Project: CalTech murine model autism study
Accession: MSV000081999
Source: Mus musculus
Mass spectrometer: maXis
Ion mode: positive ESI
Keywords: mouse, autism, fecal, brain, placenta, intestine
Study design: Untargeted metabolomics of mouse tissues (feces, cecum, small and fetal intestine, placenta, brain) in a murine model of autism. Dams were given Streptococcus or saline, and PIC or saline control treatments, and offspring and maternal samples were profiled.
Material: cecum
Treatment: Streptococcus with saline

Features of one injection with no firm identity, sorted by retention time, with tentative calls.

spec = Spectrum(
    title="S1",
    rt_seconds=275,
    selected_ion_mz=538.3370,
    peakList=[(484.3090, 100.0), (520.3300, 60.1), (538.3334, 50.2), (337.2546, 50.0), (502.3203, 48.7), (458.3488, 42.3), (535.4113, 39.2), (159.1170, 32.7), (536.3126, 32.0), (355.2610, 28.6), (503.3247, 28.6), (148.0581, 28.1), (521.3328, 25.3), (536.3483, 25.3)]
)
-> Low-mass fragments fit 159.1170 C12H15+.

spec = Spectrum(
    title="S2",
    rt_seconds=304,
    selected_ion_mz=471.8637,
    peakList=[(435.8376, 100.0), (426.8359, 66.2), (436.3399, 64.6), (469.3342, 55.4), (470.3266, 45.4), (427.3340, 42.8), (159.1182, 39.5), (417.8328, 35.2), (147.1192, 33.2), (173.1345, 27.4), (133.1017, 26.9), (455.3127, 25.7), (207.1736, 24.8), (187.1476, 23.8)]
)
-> Mass differences fit 3 H2O to 417.8328. Low-mass fragments fit 133.1017 C10H13+.

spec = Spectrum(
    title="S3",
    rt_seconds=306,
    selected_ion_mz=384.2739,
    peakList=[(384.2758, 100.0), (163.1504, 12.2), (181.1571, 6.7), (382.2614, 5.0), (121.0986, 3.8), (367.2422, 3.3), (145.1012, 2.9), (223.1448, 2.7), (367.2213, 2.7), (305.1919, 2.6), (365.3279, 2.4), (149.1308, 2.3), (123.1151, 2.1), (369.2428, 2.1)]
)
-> Ion formula probably C21H38NO5+.
